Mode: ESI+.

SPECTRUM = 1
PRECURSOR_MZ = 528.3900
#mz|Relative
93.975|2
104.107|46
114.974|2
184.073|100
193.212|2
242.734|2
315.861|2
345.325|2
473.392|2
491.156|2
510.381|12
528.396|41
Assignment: Precursor loses H2O to 510.381. Fragments with one fitting formula: 104.107 C5H14NO+. Commonly read as 104.107 (choline), though other structures fit. No confident formula. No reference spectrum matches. Retention 465 s.

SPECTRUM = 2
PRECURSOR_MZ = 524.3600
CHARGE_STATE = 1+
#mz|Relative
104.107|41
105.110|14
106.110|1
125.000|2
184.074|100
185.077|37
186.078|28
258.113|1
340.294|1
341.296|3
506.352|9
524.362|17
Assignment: Ion formula probably C26H53NO7P+. What was isolated is the M+2 isotope of that ion. Retention 468 s.

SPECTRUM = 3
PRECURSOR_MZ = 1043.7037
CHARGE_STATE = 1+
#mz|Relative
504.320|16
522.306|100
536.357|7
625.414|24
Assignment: Composition C52H105N2O14P2+; not identified further. A better scan would help confirm this. Much of the strong signal is not assigned to this ion. Retention 471 s.

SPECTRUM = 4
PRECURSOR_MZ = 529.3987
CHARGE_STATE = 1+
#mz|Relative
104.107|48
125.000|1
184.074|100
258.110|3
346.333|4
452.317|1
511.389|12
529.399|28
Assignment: Precursor loses H2O to 511.389. Fragments with one fitting formula: 104.107 C5H14NO+. Commonly read as 104.107 (choline), though other structures fit. Tentative formulas, best first: C25H58N2O7P+ (score 0.08, explains 89%). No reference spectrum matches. Retention 474 s.

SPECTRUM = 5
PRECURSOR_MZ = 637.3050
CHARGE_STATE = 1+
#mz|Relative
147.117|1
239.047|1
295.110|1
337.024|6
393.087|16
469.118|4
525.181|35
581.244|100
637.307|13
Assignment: Ion formula probably C33H51O8P2+. This ion alone may not settle the call. Retention 481 s.
Annotated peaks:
337.024: C11H15O8P2+
393.087: C15H23O8P2+
469.118: C21H27O8P2+
525.181: C25H35O8P2+
581.244: C29H43O8P2+ (loss of C4H8)
637.307: precursor

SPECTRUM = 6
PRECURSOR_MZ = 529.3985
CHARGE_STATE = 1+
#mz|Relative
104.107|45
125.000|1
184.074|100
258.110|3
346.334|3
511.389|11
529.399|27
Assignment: Precursor loses H2O to 511.389. Tentative formulas, best first: C32H53N2O4+ (score 0.83, explains 89%). The first would be C32H52N2O4 as [M+H]+. If C32H53N2O4+: fragments: 511.389 C32H51N2O3+, 104.107 C5H14NO+. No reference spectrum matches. Retention 486 s.

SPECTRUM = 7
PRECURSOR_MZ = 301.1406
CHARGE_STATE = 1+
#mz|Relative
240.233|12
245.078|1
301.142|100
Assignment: Composition C16H22NaO4+; not identified further. This ion alone may not settle the call. Retention 490 s.

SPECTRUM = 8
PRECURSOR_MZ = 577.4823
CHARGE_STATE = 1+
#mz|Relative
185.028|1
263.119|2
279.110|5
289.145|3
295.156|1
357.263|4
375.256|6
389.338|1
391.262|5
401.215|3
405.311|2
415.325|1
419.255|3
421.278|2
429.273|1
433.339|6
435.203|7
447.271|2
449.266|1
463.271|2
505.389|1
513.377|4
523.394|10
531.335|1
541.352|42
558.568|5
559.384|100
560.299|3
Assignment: Composition C36H65O5+; not identified further. A better scan would help confirm this. Much of the strong signal is not assigned to this ion. Retention 491 s.

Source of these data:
Species: Homo sapiens
Mass spectrometer: LTQ Velos ETD
Method: LC-MS/MS lipidomics, positive mode
Material: blood plasma
Clinical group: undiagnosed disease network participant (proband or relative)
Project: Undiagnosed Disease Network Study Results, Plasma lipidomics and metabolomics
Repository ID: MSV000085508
